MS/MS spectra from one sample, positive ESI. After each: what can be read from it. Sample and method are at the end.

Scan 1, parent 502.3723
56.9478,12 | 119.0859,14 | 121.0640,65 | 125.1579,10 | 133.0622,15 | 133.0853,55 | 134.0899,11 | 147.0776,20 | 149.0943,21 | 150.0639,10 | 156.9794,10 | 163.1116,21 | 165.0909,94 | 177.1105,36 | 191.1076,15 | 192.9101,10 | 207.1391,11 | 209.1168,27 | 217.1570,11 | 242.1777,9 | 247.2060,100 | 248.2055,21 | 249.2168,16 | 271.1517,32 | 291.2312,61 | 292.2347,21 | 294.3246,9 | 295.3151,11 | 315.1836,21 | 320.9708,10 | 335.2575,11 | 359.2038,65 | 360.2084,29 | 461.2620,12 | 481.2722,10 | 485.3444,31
Tentatively CCCCCCCCCc1ccc(OCCOCCOCCOCCOCCOCCO)cc1 or a related isomer (C27H48O7, [M+NH4]+). (p = 0.51). tR 411 s.
Annotated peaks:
- 119.0859 C9H11+
- 121.0640 C8H9O+
- 163.1116 C11H15O+
- 165.0909 C10H13O2+
- 209.1168 C12H17O3+
- 217.1570 C15H21O+
- 247.2060 C17H27O+
- 271.1517 C14H23O5+
- 359.2038 C18H31O7+ loss of C9H21N
- 485.3444 C27H49O7+ loss of NH3
Structure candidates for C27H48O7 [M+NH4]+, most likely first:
- 0.37 CCCCCCCCCc1ccc(OCCOCCOCCOCCOCCOCCO)cc1
- 0.29 CCCCCCC(C)(C)c1ccc(OCCOCCOCCOCCOCCOCCO)cc1
- 0.04 CCC(C)CCC(CC)c1ccc(OCCOCCOCCOCCOCCOCCO)cc1
- 0.30 none of these

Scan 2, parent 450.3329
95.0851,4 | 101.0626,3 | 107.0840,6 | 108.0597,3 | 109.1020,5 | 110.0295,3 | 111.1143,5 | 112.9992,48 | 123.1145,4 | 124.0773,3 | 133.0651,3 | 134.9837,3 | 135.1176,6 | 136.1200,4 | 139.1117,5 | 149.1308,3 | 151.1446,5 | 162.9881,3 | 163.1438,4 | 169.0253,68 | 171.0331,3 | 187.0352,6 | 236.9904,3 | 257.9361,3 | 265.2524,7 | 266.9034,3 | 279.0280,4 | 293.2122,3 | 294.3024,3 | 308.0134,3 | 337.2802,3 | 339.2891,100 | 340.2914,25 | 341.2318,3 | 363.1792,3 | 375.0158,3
Best ion formula, uncertain: C23H49NO5P+. This ion alone may not settle the call. tR 415 s.

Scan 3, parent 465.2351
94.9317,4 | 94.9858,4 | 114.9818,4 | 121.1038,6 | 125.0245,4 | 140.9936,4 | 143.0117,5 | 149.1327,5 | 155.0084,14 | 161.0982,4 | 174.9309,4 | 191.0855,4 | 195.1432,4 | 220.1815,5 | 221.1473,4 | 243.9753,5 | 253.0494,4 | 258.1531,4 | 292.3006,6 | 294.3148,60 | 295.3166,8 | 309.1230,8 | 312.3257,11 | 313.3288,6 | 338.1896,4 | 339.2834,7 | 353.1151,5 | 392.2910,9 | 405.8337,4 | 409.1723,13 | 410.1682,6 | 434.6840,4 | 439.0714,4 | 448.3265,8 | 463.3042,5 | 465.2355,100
Best ion formula, uncertain: C25H34N2NaO5+. This ion alone may not settle the call. tR 434 s.

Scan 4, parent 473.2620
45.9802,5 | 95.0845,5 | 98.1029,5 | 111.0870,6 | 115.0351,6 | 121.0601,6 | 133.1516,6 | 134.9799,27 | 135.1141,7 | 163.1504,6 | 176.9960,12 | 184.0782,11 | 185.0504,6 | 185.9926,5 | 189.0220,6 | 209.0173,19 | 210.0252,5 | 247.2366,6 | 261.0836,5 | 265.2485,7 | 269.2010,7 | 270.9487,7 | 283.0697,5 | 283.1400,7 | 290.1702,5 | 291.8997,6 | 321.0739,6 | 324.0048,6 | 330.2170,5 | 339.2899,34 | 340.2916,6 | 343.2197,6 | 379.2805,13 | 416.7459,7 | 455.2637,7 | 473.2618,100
Likely the lipid LPA 19:1 (C22H43O7P, [M+Na]+). tR 424 s.

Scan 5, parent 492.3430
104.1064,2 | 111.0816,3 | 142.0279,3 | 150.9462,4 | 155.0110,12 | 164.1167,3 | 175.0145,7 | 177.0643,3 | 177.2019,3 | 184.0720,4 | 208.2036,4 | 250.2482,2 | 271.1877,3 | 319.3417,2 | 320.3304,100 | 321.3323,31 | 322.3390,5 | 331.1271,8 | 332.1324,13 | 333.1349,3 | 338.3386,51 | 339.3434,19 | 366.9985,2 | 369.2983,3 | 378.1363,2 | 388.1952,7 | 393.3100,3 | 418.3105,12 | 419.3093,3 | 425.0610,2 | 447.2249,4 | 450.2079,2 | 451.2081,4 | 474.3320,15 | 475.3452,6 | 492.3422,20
Ion formula C25H51NO6P+; adduct and structure open. This scan alone may not settle the call. (p = 0.91). tR 433 s.
Annotated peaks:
- 175.0145 C6H8O4P+
- 320.3304 C22H42N+ loss of C3H9O6P
- 338.3386 C22H44NO+ loss of C3H7O5P
- 474.3320 C25H49NO5P+ loss of H2O
- 492.3422 C25H51NO6P+ (precursor)

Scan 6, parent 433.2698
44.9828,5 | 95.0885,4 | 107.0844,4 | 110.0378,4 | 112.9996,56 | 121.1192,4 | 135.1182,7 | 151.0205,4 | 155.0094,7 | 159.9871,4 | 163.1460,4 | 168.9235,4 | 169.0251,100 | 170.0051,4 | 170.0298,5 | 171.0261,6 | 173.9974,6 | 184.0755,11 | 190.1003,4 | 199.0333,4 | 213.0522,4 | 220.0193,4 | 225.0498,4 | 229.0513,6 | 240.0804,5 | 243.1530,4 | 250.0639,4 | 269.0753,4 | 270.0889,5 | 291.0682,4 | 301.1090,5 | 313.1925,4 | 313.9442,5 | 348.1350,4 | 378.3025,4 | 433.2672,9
Best ion formula, uncertain: C22H42O6P+. This scan alone may not settle the call. (p = 0.78). tR 416 s.
Annotated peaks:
- 107.0844 C8H11+
- 112.9996 CH6O4P+
- 155.0094 C3H8O5P+
- 169.0251 C4H10O5P+
- 213.0522 C6H14O6P+
- 313.1925 C17H30O3P+ loss of C5H12O3
- 433.2672 C22H42O6P+ (precursor)
Structure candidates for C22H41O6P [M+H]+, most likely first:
- 0.11 CCCCCCCCC=CCCCCCCCC(=O)OCC1COP(=O)(OC)O1
- 0.89 none of these

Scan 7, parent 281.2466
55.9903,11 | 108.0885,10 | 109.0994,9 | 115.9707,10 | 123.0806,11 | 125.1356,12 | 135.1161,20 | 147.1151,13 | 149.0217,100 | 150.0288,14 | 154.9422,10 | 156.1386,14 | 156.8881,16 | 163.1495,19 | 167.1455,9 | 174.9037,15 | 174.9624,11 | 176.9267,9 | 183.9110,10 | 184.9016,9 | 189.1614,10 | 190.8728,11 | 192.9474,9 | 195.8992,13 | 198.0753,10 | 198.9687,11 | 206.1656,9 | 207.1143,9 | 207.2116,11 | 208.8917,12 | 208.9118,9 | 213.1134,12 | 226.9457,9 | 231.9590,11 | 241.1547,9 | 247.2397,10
Best ion formula, uncertain: C18H33O2+. Some main peaks are unassigned, so the spectrum may be mixed. tR 443 s.

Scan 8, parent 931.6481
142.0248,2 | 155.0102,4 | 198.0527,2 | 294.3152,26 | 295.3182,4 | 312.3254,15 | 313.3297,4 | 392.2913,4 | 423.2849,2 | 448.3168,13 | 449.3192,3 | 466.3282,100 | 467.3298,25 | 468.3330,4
Best ion formula, uncertain: C46H97N2O12P2+. (p = 0.80). tR 421 s.
Annotated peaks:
- 155.0102 C3H8O5P+
- 294.3152 C20H40N+
- 312.3254 C20H42NO+

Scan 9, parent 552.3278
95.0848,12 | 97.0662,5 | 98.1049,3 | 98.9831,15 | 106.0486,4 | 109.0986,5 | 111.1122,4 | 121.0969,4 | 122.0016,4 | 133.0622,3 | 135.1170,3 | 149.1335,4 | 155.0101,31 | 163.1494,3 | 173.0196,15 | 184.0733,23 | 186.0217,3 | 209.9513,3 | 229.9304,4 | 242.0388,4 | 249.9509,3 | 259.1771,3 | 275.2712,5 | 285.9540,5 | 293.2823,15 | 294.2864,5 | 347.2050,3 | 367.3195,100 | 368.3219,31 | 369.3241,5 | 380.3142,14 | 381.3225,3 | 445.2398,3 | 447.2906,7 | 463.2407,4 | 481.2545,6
A weak lead: LPS 20:1, C26H50NO9P, [M+H]+. (p = 0.53). tR 414 s.
Annotated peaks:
- 95.0848 C7H11+
- 98.9831 H4O4P+
- 106.0486 C3H8NO3+
- 155.0101 C3H8O5P+
- 173.0196 C3H10O6P+
- 184.0733 C5H15NO4P+
- 275.2712 C20H35+
- 293.2823 C20H37O+
- 367.3195 C23H43O3+ loss of C3H8NO6P
- 380.3142 C23H42NO3+ loss of C3H9O6P
- 463.2407 C22H40O8P+ loss of C4H11NO
- 481.2545 C22H42O9P+ loss of C4H9N

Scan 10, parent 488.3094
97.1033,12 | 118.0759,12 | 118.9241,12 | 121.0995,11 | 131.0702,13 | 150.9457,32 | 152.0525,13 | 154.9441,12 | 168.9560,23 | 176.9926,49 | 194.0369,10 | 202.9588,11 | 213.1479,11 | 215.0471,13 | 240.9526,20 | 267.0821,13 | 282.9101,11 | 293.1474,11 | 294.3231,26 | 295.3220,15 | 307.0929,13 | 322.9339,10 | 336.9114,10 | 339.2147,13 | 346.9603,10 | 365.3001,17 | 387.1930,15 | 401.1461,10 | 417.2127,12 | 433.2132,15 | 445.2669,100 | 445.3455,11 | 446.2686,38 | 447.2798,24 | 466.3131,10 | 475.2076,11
Likely the lipid LPE O-18:1 (C23H48NO6P, [M+Na]+). tR 423 s.

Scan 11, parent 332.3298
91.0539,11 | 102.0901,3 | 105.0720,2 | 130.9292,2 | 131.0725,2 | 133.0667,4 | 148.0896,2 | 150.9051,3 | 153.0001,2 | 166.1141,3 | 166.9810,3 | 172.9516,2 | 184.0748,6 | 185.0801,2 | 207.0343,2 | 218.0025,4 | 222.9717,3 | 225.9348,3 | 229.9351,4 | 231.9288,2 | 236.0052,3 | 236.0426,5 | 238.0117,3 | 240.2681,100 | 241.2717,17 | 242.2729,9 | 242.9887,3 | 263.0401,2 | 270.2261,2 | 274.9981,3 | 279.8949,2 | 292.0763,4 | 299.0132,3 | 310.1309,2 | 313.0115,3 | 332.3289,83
Tentatively Benzyl-dimethyl-tetradecylammonium, CCCCCCCCCCCCCC[N+](C)(C)Cc1ccccc1 or a related isomer (C23H42N, [M]+). (p = 0.58). tR 417 s.
Annotated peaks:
- 91.0539 C7H7+
- 240.2681 C16H34N+ loss of C7H8
- 332.3289 C23H42N+ (precursor)
Structure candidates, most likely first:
- 0.58 Benzyl-dimethyl-tetradecylammonium, CCCCCCCCCCCCCC[N+](C)(C)Cc1ccccc1 as [M]+
- 0.06 N-benzylhexadecan-1-amine, CCCCCCCCCCCCCCCCNCc1ccccc1 as [M+H]+
- 0.36 none of these

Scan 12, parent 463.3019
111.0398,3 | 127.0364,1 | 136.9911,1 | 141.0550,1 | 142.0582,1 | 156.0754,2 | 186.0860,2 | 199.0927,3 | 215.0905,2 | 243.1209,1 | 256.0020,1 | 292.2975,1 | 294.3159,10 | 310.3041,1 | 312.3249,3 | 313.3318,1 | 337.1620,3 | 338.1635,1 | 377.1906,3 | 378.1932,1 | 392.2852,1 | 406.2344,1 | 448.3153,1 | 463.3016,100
Best ion formula, uncertain: C25H44NaO6+. This ion alone may not settle the call. tR 410 s.

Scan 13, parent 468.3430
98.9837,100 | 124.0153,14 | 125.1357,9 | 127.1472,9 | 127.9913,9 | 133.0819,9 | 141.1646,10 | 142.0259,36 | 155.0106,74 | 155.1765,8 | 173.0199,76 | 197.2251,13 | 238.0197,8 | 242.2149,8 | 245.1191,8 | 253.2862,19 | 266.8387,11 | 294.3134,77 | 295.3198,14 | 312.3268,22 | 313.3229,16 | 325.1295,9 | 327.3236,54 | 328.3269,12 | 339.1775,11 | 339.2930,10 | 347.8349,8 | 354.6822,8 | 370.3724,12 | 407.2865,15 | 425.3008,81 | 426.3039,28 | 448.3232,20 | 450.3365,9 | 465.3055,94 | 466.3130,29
Best ion formula, uncertain: C23H51NO6P+. (p = 0.86). tR 412 s.
Annotated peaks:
- 98.9837 H4O4P+
- 124.0153 C2H7NO3P+
- 127.1472 C9H19+
- 142.0259 C2H9NO4P+
- 155.0106 C3H8O5P+
- 173.0199 C3H10O6P+
- 197.2251 C14H29+
- 294.3134 C20H40N+ loss of C3H11O6P
- 312.3268 C20H42NO+ loss of C3H9O5P
- 327.3236 C21H43O2+ loss of C2H8NO4P
- 425.3008 C21H46O6P+ loss of C2H5N

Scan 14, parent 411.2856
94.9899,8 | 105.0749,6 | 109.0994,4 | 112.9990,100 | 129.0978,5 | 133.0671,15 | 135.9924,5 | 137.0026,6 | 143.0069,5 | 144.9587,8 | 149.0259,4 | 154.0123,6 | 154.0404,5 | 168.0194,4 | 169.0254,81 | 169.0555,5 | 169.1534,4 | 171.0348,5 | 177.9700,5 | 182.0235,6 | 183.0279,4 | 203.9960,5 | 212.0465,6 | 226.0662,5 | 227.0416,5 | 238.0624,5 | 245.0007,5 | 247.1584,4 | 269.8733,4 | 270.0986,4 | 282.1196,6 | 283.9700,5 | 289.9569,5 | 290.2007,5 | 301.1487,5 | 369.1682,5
Tentatively mlpa(O-16:0), CCCCCCCCCCCCCCCCOCC(O)COP(=O)(O)OC or a related isomer (C20H43O6P, [M+H]+). (p = 0.50). tR 430 s.
Annotated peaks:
- 94.9899 CH4O3P+
- 112.9990 CH6O4P+
- 169.0254 C4H10O5P+
Structure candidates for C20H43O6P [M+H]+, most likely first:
- 0.40 mlpa(O-16:0), CCCCCCCCCCCCCCCCOCC(O)COP(=O)(O)OC
- 0.07 2,3-dioctoxypropyl methyl hydrogen phosphate, CCCCCCCCOCC(COP(=O)(O)OC)OCCCCCCCC
- 0.53 none of these

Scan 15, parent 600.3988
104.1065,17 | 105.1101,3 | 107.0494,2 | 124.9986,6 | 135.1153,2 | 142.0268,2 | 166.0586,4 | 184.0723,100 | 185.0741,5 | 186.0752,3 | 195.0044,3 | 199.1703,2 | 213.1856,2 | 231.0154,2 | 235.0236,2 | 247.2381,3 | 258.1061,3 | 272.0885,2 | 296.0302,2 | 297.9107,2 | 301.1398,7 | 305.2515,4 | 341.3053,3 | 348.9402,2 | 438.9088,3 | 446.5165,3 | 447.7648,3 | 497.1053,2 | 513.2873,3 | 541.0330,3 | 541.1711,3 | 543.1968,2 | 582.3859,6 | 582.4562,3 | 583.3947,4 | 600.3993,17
A weak lead: LPC 24:4, C32H58NO7P, [M+H]+. (p = 0.58). tR 428 s.
Annotated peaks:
- 104.1065 C5H14NO+
- 124.9986 C2H6O4P+
- 184.0723 C5H15NO4P+
- 301.1398 C11H26O7P+
- 582.3859 C32H57NO6P+ loss of H2O
- 600.3993 C32H59NO7P+ (precursor)

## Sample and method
Species: Homo sapiens
MS platform: maXis
Material: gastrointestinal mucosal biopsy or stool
Method: organic extract, maXis
Project: Human dataset
